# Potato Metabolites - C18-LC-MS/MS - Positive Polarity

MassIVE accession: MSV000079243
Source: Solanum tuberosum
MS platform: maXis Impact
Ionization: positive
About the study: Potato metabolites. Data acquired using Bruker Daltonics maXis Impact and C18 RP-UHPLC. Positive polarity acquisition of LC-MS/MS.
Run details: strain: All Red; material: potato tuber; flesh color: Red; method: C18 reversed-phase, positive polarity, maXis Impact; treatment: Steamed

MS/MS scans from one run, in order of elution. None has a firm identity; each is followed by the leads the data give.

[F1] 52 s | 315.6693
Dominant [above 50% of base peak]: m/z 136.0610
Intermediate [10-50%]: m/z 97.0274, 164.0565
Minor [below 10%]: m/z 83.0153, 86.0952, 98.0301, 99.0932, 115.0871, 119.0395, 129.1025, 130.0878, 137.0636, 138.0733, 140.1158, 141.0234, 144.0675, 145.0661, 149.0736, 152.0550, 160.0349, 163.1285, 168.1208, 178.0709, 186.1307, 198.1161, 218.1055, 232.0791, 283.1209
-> Low-mass fragments fit 115.0871 C5H11N2O+. No formula scored well. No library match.

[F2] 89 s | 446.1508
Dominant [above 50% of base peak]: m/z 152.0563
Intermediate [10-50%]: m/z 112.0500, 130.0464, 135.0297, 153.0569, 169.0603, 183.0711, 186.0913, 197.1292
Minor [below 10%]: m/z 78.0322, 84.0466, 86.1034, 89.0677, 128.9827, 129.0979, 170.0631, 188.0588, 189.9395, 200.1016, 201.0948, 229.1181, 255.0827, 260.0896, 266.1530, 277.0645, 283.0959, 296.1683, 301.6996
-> Low-mass fragments fit 169.0603 C7H9N2O3+, 112.0500 C4H6N3O+. No formula scored well. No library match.

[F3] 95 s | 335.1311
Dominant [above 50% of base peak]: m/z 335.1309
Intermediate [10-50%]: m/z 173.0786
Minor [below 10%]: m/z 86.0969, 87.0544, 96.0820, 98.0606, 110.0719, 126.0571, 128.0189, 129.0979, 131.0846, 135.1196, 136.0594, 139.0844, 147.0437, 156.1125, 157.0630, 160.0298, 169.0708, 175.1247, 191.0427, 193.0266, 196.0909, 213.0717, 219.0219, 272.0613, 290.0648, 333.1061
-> Neutral losses: C6H10O5 to 173.0786. Low-mass fragments fit 156.1125 C7H14N3O+, 98.0606 C5H8NO+, 87.0544 C3H7N2O+, 86.0969 C5H12N+. Often a marker: 86.0969 (leucine or isoleucine immonium); isomers are possible. No formula scored well. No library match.

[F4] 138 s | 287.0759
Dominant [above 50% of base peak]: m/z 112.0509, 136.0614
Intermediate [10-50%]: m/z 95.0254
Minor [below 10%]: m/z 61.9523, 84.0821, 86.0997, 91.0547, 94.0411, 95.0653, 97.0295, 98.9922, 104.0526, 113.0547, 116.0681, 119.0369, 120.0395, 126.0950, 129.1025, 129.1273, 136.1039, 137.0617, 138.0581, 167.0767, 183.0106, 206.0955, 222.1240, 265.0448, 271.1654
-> Best ion formula, uncertain: C11H12N4NaO4+. Another ion of the same compound would help confirm this.

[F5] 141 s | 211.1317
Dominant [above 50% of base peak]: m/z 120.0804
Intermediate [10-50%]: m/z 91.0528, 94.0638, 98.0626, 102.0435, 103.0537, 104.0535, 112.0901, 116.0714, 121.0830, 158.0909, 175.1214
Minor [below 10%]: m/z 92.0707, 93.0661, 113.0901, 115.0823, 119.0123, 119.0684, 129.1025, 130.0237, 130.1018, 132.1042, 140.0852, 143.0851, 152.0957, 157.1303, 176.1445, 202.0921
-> No formula scored well. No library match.

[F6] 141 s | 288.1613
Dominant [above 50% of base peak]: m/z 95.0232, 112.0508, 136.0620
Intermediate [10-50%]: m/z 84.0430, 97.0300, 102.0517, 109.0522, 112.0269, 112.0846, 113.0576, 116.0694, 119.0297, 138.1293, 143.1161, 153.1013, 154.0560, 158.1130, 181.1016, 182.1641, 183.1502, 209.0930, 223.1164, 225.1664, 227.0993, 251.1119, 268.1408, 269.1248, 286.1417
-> No formula scored well. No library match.

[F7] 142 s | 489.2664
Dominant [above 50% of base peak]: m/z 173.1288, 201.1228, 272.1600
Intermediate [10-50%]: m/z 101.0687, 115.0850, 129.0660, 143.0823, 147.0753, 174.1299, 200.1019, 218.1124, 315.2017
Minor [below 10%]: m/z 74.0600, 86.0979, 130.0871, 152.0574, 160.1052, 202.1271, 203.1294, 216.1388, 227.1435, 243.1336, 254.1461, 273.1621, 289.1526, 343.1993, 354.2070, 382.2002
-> Low-mass fragments fit 147.0753 C5H11N2O3+, 130.0871 C6H12NO2+, 74.0600 C3H8NO+. No formula scored well. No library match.

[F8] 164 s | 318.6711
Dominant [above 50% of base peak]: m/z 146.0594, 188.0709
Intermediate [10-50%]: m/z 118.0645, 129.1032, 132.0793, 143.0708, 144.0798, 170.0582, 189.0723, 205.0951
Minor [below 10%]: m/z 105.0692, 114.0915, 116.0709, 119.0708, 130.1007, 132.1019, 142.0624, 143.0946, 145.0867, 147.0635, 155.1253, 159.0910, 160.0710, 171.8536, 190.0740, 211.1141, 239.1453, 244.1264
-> Low-mass fragments fit 118.0645 C8H8N+, 105.0692 C8H9+. No formula scored well. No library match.

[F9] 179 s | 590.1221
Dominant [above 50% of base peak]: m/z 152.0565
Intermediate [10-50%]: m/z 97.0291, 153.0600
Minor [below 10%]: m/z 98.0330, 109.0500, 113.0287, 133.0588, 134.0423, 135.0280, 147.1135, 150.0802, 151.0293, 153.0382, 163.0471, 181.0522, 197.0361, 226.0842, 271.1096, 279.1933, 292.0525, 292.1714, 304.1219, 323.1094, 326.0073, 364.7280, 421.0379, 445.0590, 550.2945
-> Ion C19H25N7O13P+, likely [M+H]+ of C19H24N7O13P; structure open.
Annotated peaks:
  m/z 97.0291 C5H5O2+
  m/z 135.0280 C4H7O5+
  m/z 147.1135 C6H15N2O2+
  m/z 152.0565 C5H6N5O+
  m/z 197.0361 C9H10O3P+
Possible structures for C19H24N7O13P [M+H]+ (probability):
  15% N=c1nc(O)c2ncn(C3OC(COP(=O)(O)OC4C(O)C(CO)OC4n4ccc(O)nc4=O)C(O)C3O)c2[nH]1
  9% Nc1nc2c(ncn2C2OC(CO)C(OP(=O)(O)OCC3OC(n4ccc(=O)[nH]c4=O)C(O)C3O)C2O)c(=O)[nH]1
  7% Nc1nc2c(ncn2C2OC(COP(=O)(O)OC3C(CO)OC(n4ccc(=O)[nH]c4=O)C3O)C(O)C2O)c(=O)[nH]1
  5% Nc1nc2c(ncn2C2OC(COP(=O)(O)OCC3OC(n4ccc(=O)[nH]c4=O)C(O)C3O)C(O)C2O)c(=O)[nH]1
  4% Nc1nc2c(ncn2C2OC(CO)C(OP(=O)(O)OC3C(CO)OC(n4ccc(=O)[nH]c4=O)C3O)C2O)c(=O)[nH]1
  60% something else

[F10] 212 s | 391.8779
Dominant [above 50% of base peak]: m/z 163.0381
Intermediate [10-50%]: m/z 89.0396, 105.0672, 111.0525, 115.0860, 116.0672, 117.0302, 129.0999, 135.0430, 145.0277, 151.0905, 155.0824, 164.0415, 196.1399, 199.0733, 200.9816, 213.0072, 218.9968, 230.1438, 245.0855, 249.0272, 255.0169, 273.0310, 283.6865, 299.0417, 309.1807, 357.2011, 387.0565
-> Low-mass fragments fit 115.0860 C5H11N2O+, 89.0396 C7H5+. No formula scored well. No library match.

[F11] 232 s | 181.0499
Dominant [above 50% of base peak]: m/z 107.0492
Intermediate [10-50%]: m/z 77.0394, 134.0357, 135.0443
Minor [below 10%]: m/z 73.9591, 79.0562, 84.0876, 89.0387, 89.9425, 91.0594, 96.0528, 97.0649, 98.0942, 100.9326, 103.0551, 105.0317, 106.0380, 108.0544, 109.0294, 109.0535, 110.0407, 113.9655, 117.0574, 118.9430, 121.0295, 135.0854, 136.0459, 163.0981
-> Ion C9H9O4+, likely [M+H]+ of C9H8O4; structure open.
Annotated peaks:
  m/z 77.0394 C6H5+
  m/z 97.0649 C6H9O+ (C3O3 lost)
  m/z 103.0551 C8H7+ (CH2O4 lost)
  m/z 107.0492 C7H7O+ (C2H2O3 lost)
  m/z 134.0357 C8H6O2+•
  m/z 135.0443 C8H7O2+ (CH2O2 lost)

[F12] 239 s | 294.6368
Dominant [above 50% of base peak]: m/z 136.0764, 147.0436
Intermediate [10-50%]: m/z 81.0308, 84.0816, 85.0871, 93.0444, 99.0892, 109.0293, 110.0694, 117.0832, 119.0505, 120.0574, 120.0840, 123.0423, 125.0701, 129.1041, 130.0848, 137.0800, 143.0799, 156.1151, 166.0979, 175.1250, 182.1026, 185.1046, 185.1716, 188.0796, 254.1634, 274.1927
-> Low-mass fragments fit 93.0444 C5H5N2+, 84.0816 C5H10N+. Often a marker: 84.0816 (lysine or pipecolate immonium); isomers are possible. No formula scored well. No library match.

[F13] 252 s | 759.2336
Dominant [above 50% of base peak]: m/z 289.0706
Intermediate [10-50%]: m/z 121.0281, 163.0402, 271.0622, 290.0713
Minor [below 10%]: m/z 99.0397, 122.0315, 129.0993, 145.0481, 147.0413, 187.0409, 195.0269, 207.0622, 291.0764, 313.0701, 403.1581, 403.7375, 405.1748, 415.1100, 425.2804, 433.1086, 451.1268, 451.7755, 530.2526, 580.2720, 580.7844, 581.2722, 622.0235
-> Best ion formula, uncertain: C33H43O20+. This scan alone may not settle the call.
Annotated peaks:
  m/z 121.0281 C7H5O2+
  m/z 289.0706 C15H13O6+
  m/z 313.0701 C17H13O6+
  m/z 403.1581 C18H27O10+
  m/z 451.1268 C14H27O16+

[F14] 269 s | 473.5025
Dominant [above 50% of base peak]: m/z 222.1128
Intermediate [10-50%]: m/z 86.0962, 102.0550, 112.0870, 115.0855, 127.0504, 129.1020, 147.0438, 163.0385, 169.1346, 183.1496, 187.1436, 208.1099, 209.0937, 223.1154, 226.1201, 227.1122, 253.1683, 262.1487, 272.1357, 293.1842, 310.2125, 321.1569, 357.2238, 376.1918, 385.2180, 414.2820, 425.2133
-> Low-mass fragments fit 115.0855 C5H11N2O+, 102.0550 C4H8NO2+, 86.0962 C5H12N+. Often a marker: 86.0962 (leucine or isoleucine immonium); isomers are possible. No formula scored well. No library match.

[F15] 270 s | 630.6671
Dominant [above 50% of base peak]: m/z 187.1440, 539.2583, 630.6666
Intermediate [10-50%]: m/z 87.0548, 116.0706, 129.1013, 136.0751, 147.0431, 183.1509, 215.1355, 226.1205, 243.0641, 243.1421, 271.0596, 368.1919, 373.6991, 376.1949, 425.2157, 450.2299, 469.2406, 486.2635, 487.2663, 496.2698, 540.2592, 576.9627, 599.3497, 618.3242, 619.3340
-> Low-mass fragments fit 116.0706 C5H10NO2+, 87.0548 C3H7N2O+. No formula scored well. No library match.

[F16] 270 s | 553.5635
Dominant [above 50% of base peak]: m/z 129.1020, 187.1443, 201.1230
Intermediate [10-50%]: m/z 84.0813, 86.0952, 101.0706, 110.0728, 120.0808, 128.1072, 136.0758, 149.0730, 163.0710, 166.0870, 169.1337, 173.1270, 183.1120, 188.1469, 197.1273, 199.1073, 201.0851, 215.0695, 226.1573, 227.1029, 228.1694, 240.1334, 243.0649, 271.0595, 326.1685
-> Low-mass fragments fit 166.0870 C9H12NO2+, 101.0706 C4H9N2O+, 84.0813 C5H10N+. Often a marker: 84.0813 (lysine or pipecolate immonium); isomers are possible. No formula scored well. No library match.

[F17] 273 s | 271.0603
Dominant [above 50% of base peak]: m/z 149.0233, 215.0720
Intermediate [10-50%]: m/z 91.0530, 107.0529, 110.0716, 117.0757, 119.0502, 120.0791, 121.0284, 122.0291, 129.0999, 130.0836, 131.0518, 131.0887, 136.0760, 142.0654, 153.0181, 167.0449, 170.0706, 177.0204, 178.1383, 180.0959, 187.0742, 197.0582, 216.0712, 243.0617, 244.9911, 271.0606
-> Low-mass fragments fit 136.0760 C8H10NO+. No formula scored well. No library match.

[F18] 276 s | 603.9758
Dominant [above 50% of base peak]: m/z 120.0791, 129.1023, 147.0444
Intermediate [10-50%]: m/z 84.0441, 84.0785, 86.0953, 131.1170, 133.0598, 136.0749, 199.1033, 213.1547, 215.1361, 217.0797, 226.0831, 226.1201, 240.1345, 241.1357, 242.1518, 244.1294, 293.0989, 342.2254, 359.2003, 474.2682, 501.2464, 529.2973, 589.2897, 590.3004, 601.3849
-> Low-mass fragments fit 86.0953 C5H12N+, 84.0441 C4H6NO+. Often a marker: 86.0953 (leucine or isoleucine immonium), 84.0441 (glutamate or glutamine fragment); isomers are possible. No formula scored well. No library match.

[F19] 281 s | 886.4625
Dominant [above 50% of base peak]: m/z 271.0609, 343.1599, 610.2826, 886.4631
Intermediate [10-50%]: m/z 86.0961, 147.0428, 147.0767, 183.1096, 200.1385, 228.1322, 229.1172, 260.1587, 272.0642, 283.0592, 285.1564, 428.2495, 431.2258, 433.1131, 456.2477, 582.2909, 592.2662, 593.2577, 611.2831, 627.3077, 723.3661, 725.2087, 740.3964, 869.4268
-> Low-mass fragments fit 86.0961 C5H12N+. Often a marker: 86.0961 (leucine or isoleucine immonium); isomers are possible. No formula scored well. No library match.
